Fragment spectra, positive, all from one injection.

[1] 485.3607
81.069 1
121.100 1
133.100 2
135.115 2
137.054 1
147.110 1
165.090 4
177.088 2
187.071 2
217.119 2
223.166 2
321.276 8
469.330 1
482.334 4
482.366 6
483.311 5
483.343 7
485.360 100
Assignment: Low-mass fragments fit 147.110 C6H15N2O2+, 133.100 C10H13+, 121.100 C9H13+, 81.069 C6H9+. Eluted at 6.2 min.

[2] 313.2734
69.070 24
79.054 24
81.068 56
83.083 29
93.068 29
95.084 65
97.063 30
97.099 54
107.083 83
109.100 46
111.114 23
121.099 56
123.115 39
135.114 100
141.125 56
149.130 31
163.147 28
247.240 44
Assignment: Likely formula C19H36O3 ([M+H]+, ion C19H37O3+). Confidence 0.78. Eluted at 6.8 min.
Peak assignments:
  m/z 69.070 C5H9+
  m/z 79.054 C6H7+
  m/z 81.068 C6H9+
  m/z 93.068 C7H9+
  m/z 95.084 C7H11+
  m/z 97.063 C6H9O+
  m/z 97.099 C7H13+
  m/z 107.083 C8H11+
  m/z 109.100 C8H13+
  m/z 121.099 C9H13+
  m/z 123.115 C9H15+
  m/z 135.114 C10H15+
  m/z 141.125 C9H17O+
  m/z 149.130 C11H17+
  m/z 163.147 C12H19+
  m/z 247.240 C18H31+ loss of CH6O3

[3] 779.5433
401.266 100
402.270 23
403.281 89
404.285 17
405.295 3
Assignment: Best ion formula, uncertain: C46H76NaO8+. Another ion of the same compound would help confirm this. Confidence 0.52. Eluted at 6.7 min.

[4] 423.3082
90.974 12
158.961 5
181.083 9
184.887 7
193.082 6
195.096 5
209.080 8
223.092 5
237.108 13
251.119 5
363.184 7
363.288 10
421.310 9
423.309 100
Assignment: Best ion formula, uncertain: C25H43O5+. Another ion of the same compound would help confirm this. Eluted at 7.2 min.

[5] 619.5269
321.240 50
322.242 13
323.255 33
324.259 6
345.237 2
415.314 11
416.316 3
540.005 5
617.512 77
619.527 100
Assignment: Best ion formula, uncertain: C37H72NaO5+. Eluted at 8.0 min.

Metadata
Species: Homo sapiens
Acquired on: maXis
This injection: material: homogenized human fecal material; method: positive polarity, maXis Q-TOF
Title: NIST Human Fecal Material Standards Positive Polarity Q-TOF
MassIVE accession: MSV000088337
